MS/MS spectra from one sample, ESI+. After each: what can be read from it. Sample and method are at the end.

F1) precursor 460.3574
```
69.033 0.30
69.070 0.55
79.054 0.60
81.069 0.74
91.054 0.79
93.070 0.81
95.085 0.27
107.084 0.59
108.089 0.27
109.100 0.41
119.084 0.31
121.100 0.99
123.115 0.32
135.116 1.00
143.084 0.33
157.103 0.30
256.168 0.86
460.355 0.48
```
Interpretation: Candidate ion formulas, none certain: C32H46NO+ (score 0.70, explains 63%). Assuming C32H46NO+: main product ions: 135.116 C10H15+, 121.100 C9H13+. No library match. RT 8.6 min.

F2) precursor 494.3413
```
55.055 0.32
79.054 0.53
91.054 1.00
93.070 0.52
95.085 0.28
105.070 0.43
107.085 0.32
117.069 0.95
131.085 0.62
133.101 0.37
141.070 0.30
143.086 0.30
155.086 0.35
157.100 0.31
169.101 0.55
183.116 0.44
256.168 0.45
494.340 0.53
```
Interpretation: Fragments with one fitting formula: 131.085 C10H11+, 117.069 C9H9+, 91.054 C7H7+. Often a marker: 91.054 (benzyl or tropylium); isomers are possible. Candidate ion formulas, none certain: C35H44NO+ (score 0.41, explains 91%). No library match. RT 7.9 min.

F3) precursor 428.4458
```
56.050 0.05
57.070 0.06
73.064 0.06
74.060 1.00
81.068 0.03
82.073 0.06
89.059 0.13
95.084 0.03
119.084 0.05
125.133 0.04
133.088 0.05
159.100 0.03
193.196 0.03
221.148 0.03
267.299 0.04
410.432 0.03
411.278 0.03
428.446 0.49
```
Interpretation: Best ion formula, uncertain: C27H58NO2+. RT 7.6 min.

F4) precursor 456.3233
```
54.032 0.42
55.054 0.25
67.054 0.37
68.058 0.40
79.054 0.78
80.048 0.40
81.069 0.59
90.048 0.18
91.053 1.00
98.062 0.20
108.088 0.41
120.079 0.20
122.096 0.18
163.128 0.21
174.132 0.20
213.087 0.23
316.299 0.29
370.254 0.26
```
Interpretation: Fragments with one fitting formula: 81.069 C6H9+, 79.054 C6H7+, 67.054 C5H7+. No confident formula. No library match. RT 8.3 min.

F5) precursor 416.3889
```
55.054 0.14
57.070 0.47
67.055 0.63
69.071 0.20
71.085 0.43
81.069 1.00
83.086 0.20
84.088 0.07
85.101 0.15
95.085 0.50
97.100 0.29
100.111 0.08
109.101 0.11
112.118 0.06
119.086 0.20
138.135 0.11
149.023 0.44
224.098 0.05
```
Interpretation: Best ion formula, uncertain: C28H50NO+. RT 10.2 min.

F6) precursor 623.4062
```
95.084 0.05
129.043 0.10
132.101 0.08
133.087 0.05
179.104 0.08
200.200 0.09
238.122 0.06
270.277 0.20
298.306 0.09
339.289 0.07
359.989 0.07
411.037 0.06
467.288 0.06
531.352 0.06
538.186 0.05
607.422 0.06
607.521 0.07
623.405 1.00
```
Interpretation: No confident formula. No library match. RT 7.3 min.

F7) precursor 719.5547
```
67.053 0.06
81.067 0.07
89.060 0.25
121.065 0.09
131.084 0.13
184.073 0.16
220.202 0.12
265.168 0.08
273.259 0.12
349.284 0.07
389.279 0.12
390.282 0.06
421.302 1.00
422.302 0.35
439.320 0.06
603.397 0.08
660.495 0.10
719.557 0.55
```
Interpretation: Fragments with one fitting formula: 121.065 C8H9O+, 89.060 C4H9O2+. Often a marker: 89.060 (polyethylene glycol unit); isomers are possible. No confident formula. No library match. RT 7.7 min.

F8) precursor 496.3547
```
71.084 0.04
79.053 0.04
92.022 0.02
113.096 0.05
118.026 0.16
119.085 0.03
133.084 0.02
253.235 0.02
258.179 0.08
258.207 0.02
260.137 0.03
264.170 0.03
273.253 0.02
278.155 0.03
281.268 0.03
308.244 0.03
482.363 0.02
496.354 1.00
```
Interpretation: Fragments with one fitting formula: 119.085 C9H11+, 113.096 C7H13O+, 79.053 C6H7+. No confident formula. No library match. RT 8.9 min.

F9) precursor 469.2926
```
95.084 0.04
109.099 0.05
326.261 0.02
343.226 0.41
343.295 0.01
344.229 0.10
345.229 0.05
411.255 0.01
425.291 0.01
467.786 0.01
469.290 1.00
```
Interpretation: Best ion formula, uncertain: C27H42NaO5+. RT 10.2 min.

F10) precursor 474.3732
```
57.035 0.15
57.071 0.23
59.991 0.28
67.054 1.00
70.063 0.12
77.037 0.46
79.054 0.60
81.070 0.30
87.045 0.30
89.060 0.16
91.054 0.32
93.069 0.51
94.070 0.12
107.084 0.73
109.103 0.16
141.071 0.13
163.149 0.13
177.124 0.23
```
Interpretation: Fragments with one fitting formula: 93.069 C7H9+, 79.054 C6H7+, 67.054 C5H7+. No confident formula. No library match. RT 8.5 min.

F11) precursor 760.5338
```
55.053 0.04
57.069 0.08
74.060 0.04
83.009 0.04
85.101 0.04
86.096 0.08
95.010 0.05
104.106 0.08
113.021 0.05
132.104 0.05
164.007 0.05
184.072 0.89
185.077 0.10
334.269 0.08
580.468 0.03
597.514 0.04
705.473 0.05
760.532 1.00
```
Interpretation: Fragments with one fitting formula: 104.106 C5H14NO+, 86.096 C5H12N+. No confident formula. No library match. RT 9.0 min.

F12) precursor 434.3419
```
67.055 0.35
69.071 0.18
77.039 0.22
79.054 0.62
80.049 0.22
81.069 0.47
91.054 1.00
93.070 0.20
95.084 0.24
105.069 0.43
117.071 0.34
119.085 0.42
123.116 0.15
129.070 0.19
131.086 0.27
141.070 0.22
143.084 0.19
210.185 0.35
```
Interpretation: Candidate ion formulas, none certain: C30H44NO+ (score 0.75, explains 80%). Top candidate: [M+H]+ of C30H43NO. Assuming C30H44NO+: fragments: 91.054 C7H7+, 79.054 C6H7+. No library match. RT 8.3 min.

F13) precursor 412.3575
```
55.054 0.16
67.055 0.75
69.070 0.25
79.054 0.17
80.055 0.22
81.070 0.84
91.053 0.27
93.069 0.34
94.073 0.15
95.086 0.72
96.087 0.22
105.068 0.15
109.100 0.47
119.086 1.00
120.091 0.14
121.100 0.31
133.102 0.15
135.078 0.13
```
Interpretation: Assigned ions: 119.086 C9H11+, 81.070 C6H9+. Best ion formula, uncertain: C28H46NO+. RT 8.9 min.

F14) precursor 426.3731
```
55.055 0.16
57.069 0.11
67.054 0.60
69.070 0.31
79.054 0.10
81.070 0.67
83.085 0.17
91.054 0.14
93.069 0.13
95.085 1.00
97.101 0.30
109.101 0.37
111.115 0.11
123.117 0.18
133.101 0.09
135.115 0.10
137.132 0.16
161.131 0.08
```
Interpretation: Best ion formula, uncertain: C29H48NO+. RT 9.2 min.

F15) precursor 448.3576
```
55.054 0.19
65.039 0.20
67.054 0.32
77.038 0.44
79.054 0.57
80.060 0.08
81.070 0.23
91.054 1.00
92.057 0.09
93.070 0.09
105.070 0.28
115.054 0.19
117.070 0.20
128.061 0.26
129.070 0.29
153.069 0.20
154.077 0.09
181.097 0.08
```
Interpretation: Candidate ion formulas, none certain: C31H46NO+ (score 0.79, explains 91%). Top candidate: [M+H]+ of C31H45NO. Assuming C31H46NO+: fragments: 91.054 C7H7+, 79.054 C6H7+. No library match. RT 8.7 min.

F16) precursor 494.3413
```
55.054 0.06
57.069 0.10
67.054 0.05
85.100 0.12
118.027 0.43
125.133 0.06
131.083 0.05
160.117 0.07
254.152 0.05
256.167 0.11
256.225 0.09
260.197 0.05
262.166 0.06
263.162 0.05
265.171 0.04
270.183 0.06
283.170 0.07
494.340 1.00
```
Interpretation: Ion C33H45NNaO+, likely [M+Na]+ of C33H45NO; structure open. Another ion of the same compound would help confirm this. RT 8.3 min.

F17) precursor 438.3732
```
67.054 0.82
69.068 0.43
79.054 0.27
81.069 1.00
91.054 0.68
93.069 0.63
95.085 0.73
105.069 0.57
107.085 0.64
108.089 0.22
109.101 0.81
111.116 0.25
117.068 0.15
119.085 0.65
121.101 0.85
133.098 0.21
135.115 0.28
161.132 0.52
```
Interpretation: Best ion formula, uncertain: C30H48NO+. RT 9.1 min.

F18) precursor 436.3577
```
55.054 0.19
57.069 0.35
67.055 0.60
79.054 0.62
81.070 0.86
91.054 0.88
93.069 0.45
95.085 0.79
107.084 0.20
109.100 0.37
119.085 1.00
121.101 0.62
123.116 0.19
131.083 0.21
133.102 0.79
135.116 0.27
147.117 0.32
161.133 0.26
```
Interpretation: Fragments with one fitting formula: 119.085 C9H11+, 91.054 C7H7+, 81.070 C6H9+. Often a marker: 91.054 (benzyl or tropylium); isomers are possible. Candidate ion formulas, none certain: C30H46NO+ (score 0.85, explains 87%). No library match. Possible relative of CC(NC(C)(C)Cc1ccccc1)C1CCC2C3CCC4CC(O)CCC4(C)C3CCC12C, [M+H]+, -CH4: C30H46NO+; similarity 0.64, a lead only. RT 8.5 min.

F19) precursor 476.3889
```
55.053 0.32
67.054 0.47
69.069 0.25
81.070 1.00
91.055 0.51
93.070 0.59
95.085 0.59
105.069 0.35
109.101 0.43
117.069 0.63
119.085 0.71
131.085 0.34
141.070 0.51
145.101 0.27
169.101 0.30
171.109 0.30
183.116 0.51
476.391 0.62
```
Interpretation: Fragments with one fitting formula: 119.085 C9H11+, 117.069 C9H9+, 81.070 C6H9+. Candidate ion formulas, none certain: C33H50NO+ (score 0.69, explains 76%). Top candidate: [M+H]+ of C33H49NO. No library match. RT 9.4 min.

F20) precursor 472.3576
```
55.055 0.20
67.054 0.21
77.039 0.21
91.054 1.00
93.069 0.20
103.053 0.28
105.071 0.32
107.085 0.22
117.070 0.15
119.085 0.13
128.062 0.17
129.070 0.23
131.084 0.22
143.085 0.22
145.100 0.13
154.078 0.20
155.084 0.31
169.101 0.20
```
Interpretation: Best ion formula, uncertain: C33H46NO+. RT 8.4 min.

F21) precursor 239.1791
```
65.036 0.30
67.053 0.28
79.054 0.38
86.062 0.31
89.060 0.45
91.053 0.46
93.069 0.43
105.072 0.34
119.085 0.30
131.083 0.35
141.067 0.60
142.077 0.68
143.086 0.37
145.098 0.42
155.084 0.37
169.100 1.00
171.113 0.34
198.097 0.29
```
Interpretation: Best ion formula, uncertain: C18H23+. A better scan would help confirm this. Some main peaks are unassigned, so the spectrum may be mixed. RT 8.7 min.

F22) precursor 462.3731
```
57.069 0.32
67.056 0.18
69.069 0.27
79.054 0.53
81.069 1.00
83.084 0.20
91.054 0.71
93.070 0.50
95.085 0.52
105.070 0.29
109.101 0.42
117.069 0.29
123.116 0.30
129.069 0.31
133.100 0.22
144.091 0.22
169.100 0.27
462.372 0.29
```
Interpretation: Fragments with one fitting formula: 91.054 C7H7+, 81.069 C6H9+, 79.054 C6H7+. Often a marker: 91.054 (benzyl or tropylium); isomers are possible. Candidate ion formulas, none certain: C32H48NO+ (score 0.72, explains 64%); C25H53NO4P+ (score 0.10, explains 69%). Top candidate: [M+H]+ of C32H47NO. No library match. RT 9.2 min.

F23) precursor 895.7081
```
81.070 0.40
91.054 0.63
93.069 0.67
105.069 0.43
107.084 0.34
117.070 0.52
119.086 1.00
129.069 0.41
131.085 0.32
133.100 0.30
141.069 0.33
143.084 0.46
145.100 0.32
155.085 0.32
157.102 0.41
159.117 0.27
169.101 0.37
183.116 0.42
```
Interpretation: Fragments with one fitting formula: 119.086 C9H11+, 93.069 C7H9+, 91.054 C7H7+. Often a marker: 91.054 (benzyl or tropylium); isomers are possible. No confident formula. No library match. RT 8.7 min.

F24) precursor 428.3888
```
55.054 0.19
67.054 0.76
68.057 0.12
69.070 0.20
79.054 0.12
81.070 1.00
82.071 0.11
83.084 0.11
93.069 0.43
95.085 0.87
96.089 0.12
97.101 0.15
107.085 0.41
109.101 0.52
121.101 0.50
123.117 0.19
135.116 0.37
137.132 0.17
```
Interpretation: Best ion formula, uncertain: C29H50NO+. A better scan would help confirm this. RT 9.8 min.

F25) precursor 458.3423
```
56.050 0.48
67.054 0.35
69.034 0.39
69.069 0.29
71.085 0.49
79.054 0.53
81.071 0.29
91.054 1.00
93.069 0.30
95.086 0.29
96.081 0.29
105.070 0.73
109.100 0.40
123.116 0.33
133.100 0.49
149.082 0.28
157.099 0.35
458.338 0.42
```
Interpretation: Fragments with one fitting formula: 105.070 C8H9+, 91.054 C7H7+, 79.054 C6H7+. Often a marker: 91.054 (benzyl or tropylium); isomers are possible. No confident formula. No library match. RT 8.0 min.

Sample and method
Organism or sample type: Tunicata
Instrument: 6545 Q-TOF LC/MS
Preparation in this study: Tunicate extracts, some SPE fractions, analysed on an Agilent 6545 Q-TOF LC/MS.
Material: tunicate
Method: Agilent 6545 Q-TOF LC/MS
Project: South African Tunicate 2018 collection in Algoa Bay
